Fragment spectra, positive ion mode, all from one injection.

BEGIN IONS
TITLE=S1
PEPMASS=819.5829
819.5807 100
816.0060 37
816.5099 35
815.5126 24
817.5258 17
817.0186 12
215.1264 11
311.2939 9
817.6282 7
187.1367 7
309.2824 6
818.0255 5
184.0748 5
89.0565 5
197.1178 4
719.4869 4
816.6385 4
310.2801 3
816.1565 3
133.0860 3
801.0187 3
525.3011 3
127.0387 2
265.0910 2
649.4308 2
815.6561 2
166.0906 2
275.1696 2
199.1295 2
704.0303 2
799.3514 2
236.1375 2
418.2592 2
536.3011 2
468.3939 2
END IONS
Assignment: Low-mass fragments fit 133.0860 C6H13O3+, 127.0387 C6H7O3+. tR 462 s.

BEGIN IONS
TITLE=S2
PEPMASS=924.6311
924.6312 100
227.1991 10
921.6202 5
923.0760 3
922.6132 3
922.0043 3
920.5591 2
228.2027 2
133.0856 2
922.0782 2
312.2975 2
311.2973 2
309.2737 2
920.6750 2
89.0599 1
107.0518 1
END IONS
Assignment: Low-mass fragments fit 133.0856 C6H13O3+, 89.0599 C4H9O2+. Often a marker: 133.0856 (polyethylene glycol unit); isomers are possible. tR 468 s.

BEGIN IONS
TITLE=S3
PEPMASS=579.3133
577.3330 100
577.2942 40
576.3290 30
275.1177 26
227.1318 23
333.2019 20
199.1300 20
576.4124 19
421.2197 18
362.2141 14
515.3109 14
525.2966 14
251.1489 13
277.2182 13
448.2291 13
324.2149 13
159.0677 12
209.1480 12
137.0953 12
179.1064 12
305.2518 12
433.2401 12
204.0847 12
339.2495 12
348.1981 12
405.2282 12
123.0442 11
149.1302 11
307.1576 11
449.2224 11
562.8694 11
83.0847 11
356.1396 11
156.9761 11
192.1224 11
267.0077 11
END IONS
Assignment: Low-mass fragments fit 123.0442 C7H7O2+, 83.0847 C6H11+. tR 334 s.

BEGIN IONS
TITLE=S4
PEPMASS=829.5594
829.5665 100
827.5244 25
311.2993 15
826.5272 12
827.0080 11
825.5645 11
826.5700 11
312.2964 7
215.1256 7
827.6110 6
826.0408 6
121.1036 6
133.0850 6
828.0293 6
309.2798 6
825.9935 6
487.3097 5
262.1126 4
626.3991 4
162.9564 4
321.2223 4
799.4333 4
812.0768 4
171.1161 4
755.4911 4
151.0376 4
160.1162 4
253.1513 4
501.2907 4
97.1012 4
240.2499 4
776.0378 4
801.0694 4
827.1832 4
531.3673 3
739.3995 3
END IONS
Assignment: Low-mass fragments fit 171.1161 C13H15+, 97.1012 C7H13+. tR 494 s.

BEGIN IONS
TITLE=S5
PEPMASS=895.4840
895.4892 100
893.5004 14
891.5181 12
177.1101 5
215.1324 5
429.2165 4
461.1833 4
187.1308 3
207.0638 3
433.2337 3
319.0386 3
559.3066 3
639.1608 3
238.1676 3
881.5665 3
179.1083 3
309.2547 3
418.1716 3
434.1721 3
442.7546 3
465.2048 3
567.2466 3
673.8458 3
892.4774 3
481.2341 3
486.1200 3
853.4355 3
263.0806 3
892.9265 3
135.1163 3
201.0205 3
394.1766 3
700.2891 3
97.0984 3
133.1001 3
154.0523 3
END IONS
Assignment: Neutral losses: C3H6 to 853.4355. Low-mass fragments fit 135.1163 C10H15+. tR 269 s.

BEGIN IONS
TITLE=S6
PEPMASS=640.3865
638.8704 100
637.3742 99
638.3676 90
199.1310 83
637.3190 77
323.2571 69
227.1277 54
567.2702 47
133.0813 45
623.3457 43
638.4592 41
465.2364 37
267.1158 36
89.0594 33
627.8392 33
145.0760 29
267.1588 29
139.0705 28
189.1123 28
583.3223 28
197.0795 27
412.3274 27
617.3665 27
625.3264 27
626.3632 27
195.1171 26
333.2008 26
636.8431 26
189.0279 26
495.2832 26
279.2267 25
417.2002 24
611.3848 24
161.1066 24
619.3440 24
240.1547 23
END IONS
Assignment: Low-mass fragments fit 161.1066 C10H13N2+, 145.0760 C9H9N2+, 89.0594 C4H9O2+. Often a marker: 89.0594 (polyethylene glycol unit); isomers are possible. tR 291 s.

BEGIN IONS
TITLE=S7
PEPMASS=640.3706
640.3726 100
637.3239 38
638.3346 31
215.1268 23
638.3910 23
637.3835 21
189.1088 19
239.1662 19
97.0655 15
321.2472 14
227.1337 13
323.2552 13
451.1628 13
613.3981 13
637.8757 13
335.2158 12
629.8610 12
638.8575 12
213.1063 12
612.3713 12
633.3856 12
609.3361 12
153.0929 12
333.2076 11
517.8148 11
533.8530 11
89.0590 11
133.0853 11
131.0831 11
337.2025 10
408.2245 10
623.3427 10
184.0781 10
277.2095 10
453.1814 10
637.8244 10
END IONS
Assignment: Neutral losses: NH3 to 623.3427. Low-mass fragments fit 89.0590 C4H9O2+. Often a marker: 89.0590 (polyethylene glycol unit); isomers are possible. tR 296 s.

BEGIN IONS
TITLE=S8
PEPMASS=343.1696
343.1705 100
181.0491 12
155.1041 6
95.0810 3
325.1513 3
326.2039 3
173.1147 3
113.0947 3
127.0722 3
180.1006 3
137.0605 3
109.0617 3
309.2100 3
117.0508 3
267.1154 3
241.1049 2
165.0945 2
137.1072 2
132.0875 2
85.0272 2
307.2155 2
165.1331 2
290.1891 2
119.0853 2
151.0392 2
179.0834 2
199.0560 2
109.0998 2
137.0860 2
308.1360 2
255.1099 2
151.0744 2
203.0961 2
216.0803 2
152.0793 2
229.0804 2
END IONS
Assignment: Low-mass fragments fit 137.1072 C8H13N2+, 119.0853 C9H11+. tR 201 s.
